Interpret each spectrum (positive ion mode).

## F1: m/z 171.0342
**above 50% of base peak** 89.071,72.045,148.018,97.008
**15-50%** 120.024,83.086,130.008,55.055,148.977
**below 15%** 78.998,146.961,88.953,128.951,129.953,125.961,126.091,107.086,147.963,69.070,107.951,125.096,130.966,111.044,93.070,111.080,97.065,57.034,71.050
No annotation. RT 4.9 min.

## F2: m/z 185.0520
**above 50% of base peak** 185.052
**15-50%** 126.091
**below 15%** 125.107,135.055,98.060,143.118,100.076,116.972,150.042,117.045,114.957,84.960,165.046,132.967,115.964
Unassigned. RT 5.0 min.

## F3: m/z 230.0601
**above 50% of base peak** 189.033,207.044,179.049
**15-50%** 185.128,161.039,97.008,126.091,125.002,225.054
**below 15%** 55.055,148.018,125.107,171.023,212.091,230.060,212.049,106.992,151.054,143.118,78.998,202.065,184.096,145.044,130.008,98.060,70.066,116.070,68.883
No confident match or formula. RT 4.9 min.

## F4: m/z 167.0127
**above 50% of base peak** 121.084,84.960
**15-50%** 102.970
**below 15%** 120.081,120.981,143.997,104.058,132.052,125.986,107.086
Reads as inorganic or metal-containing ion. This scan alone may not settle the call. RT 4.9 min.

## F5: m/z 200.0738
**above 50% of base peak** 152.070 [C8H10NO2+ (loss of CH4S)],200.073 [C9H14NO2S+ (precursor)],92.050 [C6H6N+]
**15-50%** 122.060 [C7H8NO+ (loss of C2H6OS)],128.951,140.070 [C7H10NO2+ (piece *c1nccc(OC)c1OC)],146.961
**below 15%** 170.081,55.935,135.945,158.961,138.054 [C7H8NO2+ (piece *c1nccc(OC)c1OC)],88.969 [C2HO2S+],153.955,176.971,65.039 [C5H5+],72.938,70.958,107.951,137.047,94.066,90.948
Likely 3,4-dimethoxy-2-(methylsulfanylmethyl)pyridine, COc1ccnc(CSC)c1OC (C9H13NO2S, [M+H]+). RT 5.0 min.
Structure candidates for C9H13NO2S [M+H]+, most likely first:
3,4-dimethoxy-2-(methylsulfanylmethyl)pyridine, COc1ccnc(CSC)c1OC: 0.73
something else: 0.27

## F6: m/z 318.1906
**above 50% of base peak** 318.190 [C15H28NO6+ (precursor)],85.029 [C4H5O2+]
**15-50%** 175.096 [C8H15O4+],157.086 [C8H13O3+],83.086 [C6H11+]
**below 15%** 60.081 [C3H10N+],111.081 [C7H11O+],139.075 [C8H11O2+],259.117,55.055 [C4H7+],144.102 [C7H14NO2+],129.091,93.070,69.070,95.086,121.065,57.034,241.105
Tentatively the lipid CAR 8:1;O2 (C15H27NO6, [M+H]+). RT 5.0 min.

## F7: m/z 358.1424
**above 50% of base peak** 313.085,208.042 [C10H10NO2S+]
**15-50%** 166.032 [C8H8NOS+],140.016 [C6H6NOS+]
**below 15%** 182.027 [C8H8NO2S+],271.073,341.181,225.070 [C10H13N2O2S+],86.097 [C5H12N+],295.074,103.039 [C4H7O3+],89.060 [C4H9O2+],130.050,108.045,87.044,194.026,184.043,253.063,162.022,84.045,254.047,116.071
C15H24N3O5S+; most likely C15H20N2O5S as [M+NH4]+. No structure assigned. Likely class: Carboxylic acids and derivatives. This scan alone may not settle the call. RT 5.0 min.

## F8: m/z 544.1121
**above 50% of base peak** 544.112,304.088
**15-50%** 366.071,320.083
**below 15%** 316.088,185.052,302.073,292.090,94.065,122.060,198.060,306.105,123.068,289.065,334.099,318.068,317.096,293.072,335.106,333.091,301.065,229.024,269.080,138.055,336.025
No annotation. RT 4.9 min.

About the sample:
Organism or sample type: Homo sapiens
Study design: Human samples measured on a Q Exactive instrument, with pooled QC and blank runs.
This injection: method: Q Exactive
Data set: data grenoble-08-06-2020-blabla
Keywords: chu
